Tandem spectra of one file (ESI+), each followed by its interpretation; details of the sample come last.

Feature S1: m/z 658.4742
83.085 → 34
84.081 → 142 <C5H10N+>
97.101 → 32
100.039 → 61 <C4H6NO2+>
102.091 → 187 <C5H12NO+>
154.086 → 70 <C8H12NO2+>
165.102 → 103
183.113 → 58 <C9H15N2O2+>
201.123 → 1000
202.127 → 102
223.206 → 59 <C15H27O+>
234.145 → 247 <C9H20N3O4+>
283.129 → 36
316.150 → 46 <C13H22N3O6+>
324.290 → 57 <C20H38NO2+>
326.305 → 115 <C20H40NO2+>
423.321 → 216 <C24H43N2O4+>
425.337 → 299 <C24H45N2O4+>
623.437 → 43 <C33H59N4O7+ (H2O + NH3 lost)>
625.451 → 59
656.458 → 146
658.473 → 274 <C33H64N5O8+ precursor>
Call: Tentatively Tenacibactin M, CC(C)CCCCCCCCCCCC(=O)N(O)CCCCCNC(=O)CCC(=O)N(O)CCCCCNC(=O)CCC(=O)NO or a related isomer (C33H63N5O8, [M+H]+). Likely class: Fatty Acyls. RT 13.1 min.
Ranked candidates for C33H63N5O8 [M+H]+: 0.35 Tenacibactin M, CC(C)CCCCCCCCCCCC(=O)N(O)CCCCCNC(=O)CCC(=O)N(O)CCCCCNC(=O)CCC(=O)NO | 0.65 something else

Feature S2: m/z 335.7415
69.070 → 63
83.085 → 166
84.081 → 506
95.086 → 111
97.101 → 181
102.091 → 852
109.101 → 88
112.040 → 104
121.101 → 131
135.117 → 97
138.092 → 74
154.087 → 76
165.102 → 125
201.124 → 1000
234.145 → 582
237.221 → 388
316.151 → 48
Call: By mass alone: 135.117 C10H15+, 121.101 C9H13+, 112.040 C5H6NO2+, 109.101 C8H13+, 97.101 C7H13+, 95.086 C7H11+, 84.081 C5H10N+, 83.085 C6H11+, 69.070 C5H9+. Possible markers: 84.081 (lysine or pipecolate immonium). Formula: undetermined. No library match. RT 13.1 min.

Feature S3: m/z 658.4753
83.085 → 33
84.080 → 163 <C5H10N+>
97.101 → 33
100.039 → 87 <C4H6NO2+>
102.091 → 211 <C5H12NO+>
112.039 → 30
138.091 → 32
154.086 → 86 <C8H12NO2+>
165.102 → 109
183.113 → 63 <C9H15N2O2+>
201.123 → 1000
202.126 → 113
223.205 → 54 <C15H27O+>
234.145 → 232 <C9H20N3O4+>
283.129 → 43 <C13H19N2O5+>
316.150 → 47 <C13H22N3O6+>
324.290 → 56 <C20H38NO2+>
326.305 → 158 <C20H40NO2+>
423.321 → 182 <C24H43N2O4+>
425.336 → 324 <C24H45N2O4+>
623.437 → 35
625.452 → 64
656.458 → 120
658.472 → 274 <C33H64N5O8+ precursor>
Call: Tentatively Tenacibactin M, CC(C)CCCCCCCCCCCC(=O)N(O)CCCCCNC(=O)CCC(=O)N(O)CCCCCNC(=O)CCC(=O)NO or a related isomer (C33H63N5O8, [M+H]+). Likely class: Fatty Acyls. RT 13.1 min.
Ranked candidates for C33H63N5O8 [M+H]+: 0.35 Tenacibactin M, CC(C)CCCCCCCCCCCC(=O)N(O)CCCCCNC(=O)CCC(=O)N(O)CCCCCNC(=O)CCC(=O)NO | 0.65 something else

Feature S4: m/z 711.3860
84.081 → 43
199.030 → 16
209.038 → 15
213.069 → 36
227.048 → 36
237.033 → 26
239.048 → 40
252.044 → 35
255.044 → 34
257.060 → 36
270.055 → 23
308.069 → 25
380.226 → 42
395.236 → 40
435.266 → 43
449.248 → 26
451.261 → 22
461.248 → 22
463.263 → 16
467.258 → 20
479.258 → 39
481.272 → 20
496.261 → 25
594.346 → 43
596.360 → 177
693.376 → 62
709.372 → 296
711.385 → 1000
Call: Neutral losses: H2O to 693.376. By mass alone: 84.081 C5H10N+. Tentative formulas, best first: C39H55N2O10+, score 0.17. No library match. RT 13.0 min.

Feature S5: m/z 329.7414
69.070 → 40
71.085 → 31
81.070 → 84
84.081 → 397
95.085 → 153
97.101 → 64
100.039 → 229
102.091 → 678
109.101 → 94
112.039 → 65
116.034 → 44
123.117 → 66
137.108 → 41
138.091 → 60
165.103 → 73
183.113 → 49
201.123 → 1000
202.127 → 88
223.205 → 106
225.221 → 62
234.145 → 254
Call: By mass alone: 123.117 C9H15+, 112.039 C5H6NO2+, 109.101 C8H13+, 100.039 C4H6NO2+, 97.101 C7H13+, 95.085 C7H11+, 84.081 C5H10N+, 81.070 C6H9+. Possible markers: 84.081 (lysine or pipecolate immonium). Formula: undetermined. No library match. RT 13.1 min.

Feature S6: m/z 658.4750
83.085 → 39
84.081 → 155 <C5H10N+>
97.101 → 34
100.039 → 72 <C4H6NO2+>
102.091 → 181 <C5H12NO+>
109.101 → 34
154.086 → 73 <C8H12NO2+>
165.102 → 98
183.113 → 64 <C9H15N2O2+>
201.123 → 1000
202.127 → 98
223.206 → 65 <C15H27O+>
234.145 → 257 <C9H20N3O4+>
283.129 → 33
316.150 → 50 <C13H22N3O6+>
324.289 → 65 <C20H38NO2+>
326.305 → 112 <C20H40NO2+>
423.321 → 238 <C24H43N2O4+>
425.336 → 272 <C24H45N2O4+>
623.436 → 45 <C33H59N4O7+ (H2O + NH3 lost)>
625.451 → 54
656.457 → 155
658.472 → 242 <C33H64N5O8+ precursor>
Call: Tentatively Tenacibactin M, CC(C)CCCCCCCCCCCC(=O)N(O)CCCCCNC(=O)CCC(=O)N(O)CCCCCNC(=O)CCC(=O)NO or a related isomer (C33H63N5O8, [M+H]+). Likely class: Fatty Acyls. RT 13.1 min.
Ranked candidates for C33H63N5O8 [M+H]+: 0.35 Tenacibactin M, CC(C)CCCCCCCCCCCC(=O)N(O)CCCCCNC(=O)CCC(=O)N(O)CCCCCNC(=O)CCC(=O)NO | 0.65 something else

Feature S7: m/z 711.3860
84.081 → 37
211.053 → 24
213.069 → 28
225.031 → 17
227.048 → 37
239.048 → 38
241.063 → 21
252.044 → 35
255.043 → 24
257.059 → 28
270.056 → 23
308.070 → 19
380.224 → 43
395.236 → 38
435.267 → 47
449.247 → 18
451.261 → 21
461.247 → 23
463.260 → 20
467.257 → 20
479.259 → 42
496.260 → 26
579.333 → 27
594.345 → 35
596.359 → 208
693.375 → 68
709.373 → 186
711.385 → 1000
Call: Neutral losses: H2O to 693.375. By mass alone: 84.081 C5H10N+. Possible markers: 84.081 (lysine or pipecolate immonium). Tentative formulas, best first: C39H55N2O10+, score 0.16. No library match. RT 13.0 min.

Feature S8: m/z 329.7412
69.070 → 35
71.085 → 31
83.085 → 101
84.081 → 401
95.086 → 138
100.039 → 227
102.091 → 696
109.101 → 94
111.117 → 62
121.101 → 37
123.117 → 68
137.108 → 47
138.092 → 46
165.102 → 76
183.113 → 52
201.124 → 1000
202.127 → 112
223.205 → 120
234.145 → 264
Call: By mass alone: 123.117 C9H15+, 111.117 C8H15+, 109.101 C8H13+, 100.039 C4H6NO2+, 95.086 C7H11+, 84.081 C5H10N+, 83.085 C6H11+. Possible markers: 84.081 (lysine or pipecolate immonium). Formula: undetermined. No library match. RT 13.1 min.

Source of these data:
Sample origin: Tenacibaculum
Acquired on: impact II
Preparation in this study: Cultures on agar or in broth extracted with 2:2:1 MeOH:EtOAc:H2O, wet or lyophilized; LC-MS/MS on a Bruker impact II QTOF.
Run details: extract: Lyophilized; strain: Cn-5-34; medium: agar
Data set: Bacterial Isolates from Scleractinia Coral
